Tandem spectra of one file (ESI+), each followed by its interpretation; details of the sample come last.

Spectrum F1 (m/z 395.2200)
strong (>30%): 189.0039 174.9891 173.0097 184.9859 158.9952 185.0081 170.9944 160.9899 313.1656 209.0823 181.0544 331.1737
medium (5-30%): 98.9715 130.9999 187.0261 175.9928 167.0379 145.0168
Reads as metal adduct ion. Elutes at 3.2 min.

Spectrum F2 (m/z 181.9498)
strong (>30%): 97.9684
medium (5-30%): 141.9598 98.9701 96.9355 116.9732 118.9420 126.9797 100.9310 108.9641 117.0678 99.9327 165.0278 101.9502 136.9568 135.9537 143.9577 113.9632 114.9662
Reads as inorganic or metal-containing ion. This scan alone may not settle the call. Elutes at 15.8 min.

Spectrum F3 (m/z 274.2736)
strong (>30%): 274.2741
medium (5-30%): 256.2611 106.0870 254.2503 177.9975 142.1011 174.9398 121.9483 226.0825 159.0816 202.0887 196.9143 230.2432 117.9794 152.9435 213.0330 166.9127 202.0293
Best ion formula, uncertain: C16H36NO2+. Elutes at 14.0 min.

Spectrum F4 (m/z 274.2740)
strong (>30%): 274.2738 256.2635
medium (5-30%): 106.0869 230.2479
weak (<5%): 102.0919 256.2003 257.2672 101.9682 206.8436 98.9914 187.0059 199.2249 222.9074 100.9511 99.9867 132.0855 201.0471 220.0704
Ion formula C16H36NO2+; adduct and structure open. Elutes at 10.0 min.
Assigned peaks: m/z 102.0919 C5H12NO+ | m/z 106.0869 C4H12NO2+ | m/z 230.2479 C14H32NO+ (loss of C2H4O) | m/z 256.2635 C16H34NO+ (loss of H2O) | m/z 274.2738 precursor
Ranked candidates: Palmitic acid, CCCCCCCCCCCCCCCC(=O)O as [M+NH4]+: 25% | Lauryldiethanolamine, CCCCCCCCCCCCN(CCO)CCO as [M+H]+: 3% | not listed: 72%

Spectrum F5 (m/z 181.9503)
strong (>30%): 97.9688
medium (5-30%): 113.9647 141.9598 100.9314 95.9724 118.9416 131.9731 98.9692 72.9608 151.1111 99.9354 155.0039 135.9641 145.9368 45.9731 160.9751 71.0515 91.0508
Reads as inorganic or metal-containing ion. This scan alone may not settle the call. Elutes at 3.9 min.

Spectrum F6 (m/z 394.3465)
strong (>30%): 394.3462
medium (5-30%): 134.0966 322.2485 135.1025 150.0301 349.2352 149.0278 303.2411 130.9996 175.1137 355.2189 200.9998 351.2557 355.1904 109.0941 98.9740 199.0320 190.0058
Ion formula C28H44N+; adduct and structure open. This scan alone may not settle the call. Elutes at 18.8 min.

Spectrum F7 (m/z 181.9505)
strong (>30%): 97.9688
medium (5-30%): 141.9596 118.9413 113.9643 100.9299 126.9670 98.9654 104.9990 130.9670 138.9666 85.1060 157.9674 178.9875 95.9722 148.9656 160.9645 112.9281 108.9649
Reads as inorganic or metal-containing ion. Elutes at 20.0 min.

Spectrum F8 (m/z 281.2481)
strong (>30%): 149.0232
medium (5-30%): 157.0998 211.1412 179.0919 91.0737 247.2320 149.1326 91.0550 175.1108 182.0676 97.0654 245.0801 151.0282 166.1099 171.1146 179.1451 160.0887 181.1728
Best ion formula, uncertain: C18H33O2+. Some main peaks are unassigned, so the spectrum may be mixed. Elutes at 6.8 min.

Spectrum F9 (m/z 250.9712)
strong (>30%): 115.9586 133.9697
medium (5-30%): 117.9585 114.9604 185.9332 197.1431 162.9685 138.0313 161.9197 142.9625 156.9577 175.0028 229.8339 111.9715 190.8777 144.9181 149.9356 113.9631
Candidate ion formulas, none certain: C7H8ClN2O2S2+ 0.23. Elutes at 3.8 min.

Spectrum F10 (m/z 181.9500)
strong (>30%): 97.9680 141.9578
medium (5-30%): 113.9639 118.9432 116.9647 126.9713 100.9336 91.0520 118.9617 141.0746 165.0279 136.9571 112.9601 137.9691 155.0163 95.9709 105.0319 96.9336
Reads as inorganic or metal-containing ion. This scan alone may not settle the call. Elutes at 11.9 min.

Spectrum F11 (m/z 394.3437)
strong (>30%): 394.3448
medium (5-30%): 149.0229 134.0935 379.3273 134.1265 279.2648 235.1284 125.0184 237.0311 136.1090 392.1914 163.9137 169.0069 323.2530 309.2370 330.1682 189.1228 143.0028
Best ion formula, uncertain: C28H44N+. This scan alone may not settle the call. Elutes at 14.9 min.

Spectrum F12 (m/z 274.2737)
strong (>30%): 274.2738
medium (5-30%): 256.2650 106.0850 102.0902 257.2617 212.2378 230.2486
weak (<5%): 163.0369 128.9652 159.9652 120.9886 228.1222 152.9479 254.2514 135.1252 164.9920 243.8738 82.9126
Best ion formula, uncertain: C16H36NO2+. Elutes at 6.0 min.

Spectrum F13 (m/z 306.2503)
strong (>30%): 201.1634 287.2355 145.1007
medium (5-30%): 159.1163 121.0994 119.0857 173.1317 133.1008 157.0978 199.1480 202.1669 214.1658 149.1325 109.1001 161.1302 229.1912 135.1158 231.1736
Ion formula C20H33O2+; adduct and structure open. The selected precursor is its M+1 isotope peak. Elutes at 14.7 min.

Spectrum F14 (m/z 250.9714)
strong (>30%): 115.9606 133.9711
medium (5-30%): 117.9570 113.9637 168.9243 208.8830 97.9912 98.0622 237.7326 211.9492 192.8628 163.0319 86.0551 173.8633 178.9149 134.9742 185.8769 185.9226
Candidate ion formulas, none certain: C7H8ClN2O2S2+ 0.37. Elutes at 11.8 min.

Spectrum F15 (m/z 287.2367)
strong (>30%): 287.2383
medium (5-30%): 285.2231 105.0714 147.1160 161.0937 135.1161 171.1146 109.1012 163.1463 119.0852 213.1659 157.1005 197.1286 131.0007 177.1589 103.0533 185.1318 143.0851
Ion formula C20H31O+; adduct and structure open. Elutes at 19.0 min.
Assigned peaks: m/z 103.0533 C8H7+ | m/z 105.0714 C8H9+ | m/z 109.1012 C8H13+ | m/z 119.0852 C9H11+ | m/z 135.1161 C10H15+ | m/z 143.0851 C11H11+ | m/z 147.1160 C11H15+ | m/z 157.1005 C12H13+ | m/z 163.1463 C12H19+ | m/z 185.1318 C14H17+ | m/z 213.1659 C16H21+ (loss of C4H10O) | m/z 287.2383 precursor

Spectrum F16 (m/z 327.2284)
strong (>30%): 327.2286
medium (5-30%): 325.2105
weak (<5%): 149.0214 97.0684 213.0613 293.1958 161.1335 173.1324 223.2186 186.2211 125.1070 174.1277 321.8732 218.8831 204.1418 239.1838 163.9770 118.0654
Best ion formula, uncertain: C20H32NaO2+. This ion alone may not settle the call. Elutes at 10.6 min.

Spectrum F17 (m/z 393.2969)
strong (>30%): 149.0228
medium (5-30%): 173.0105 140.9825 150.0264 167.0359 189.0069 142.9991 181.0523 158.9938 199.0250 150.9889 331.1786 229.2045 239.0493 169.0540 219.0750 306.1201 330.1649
Best ion formula, uncertain: C22H42NaO4+. This scan alone may not settle the call. Some main peaks are unassigned, so the spectrum may be mixed. Elutes at 7.0 min.

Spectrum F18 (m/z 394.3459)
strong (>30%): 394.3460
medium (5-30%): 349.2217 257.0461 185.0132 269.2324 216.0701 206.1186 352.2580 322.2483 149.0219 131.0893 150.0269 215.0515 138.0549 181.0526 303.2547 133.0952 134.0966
Best ion formula, uncertain: C28H44N+. This scan alone may not settle the call. Some main peaks are unassigned, so the spectrum may be mixed. Elutes at 6.9 min.

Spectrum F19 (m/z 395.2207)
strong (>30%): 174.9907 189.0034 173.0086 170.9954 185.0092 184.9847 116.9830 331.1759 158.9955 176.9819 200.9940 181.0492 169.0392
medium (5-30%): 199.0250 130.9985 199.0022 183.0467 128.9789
Reads as metal adduct ion. This scan alone may not settle the call. Elutes at 7.2 min.

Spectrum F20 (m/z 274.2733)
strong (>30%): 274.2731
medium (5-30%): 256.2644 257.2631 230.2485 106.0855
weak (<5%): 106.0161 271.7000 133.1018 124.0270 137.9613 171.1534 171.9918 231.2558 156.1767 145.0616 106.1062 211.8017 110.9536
Best ion formula, uncertain: C16H36NO2+. Elutes at 17.9 min.

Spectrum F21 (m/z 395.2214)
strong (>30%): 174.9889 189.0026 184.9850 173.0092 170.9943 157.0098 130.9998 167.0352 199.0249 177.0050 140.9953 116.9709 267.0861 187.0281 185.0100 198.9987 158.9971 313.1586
Reads as metal adduct ion. Elutes at 11.2 min.

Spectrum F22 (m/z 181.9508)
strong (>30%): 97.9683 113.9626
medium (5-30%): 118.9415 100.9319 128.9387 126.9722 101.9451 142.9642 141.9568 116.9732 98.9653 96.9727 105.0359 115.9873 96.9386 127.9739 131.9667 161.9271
Reads as inorganic or metal-containing ion. Elutes at 7.9 min.

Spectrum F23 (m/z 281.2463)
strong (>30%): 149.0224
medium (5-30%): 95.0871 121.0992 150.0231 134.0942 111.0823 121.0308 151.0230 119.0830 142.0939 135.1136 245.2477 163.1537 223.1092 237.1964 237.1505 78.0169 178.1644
Small ions: 111.0823 C7H11O+, 95.0871 C7H11+. Elutes at 14.7 min.

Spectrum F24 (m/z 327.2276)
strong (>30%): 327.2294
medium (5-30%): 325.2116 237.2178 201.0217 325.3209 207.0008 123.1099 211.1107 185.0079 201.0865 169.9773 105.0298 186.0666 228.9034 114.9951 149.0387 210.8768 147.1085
Best ion formula, uncertain: C20H32NaO2+. This ion alone may not settle the call. Elutes at 14.6 min.

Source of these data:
Organism or sample type: Homo sapiens
MS platform: maXis
Study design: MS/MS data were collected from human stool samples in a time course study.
Material: stool
Method: maXis instrument, MS/MS
Project: Human Stool Study from Human Stool
Accession: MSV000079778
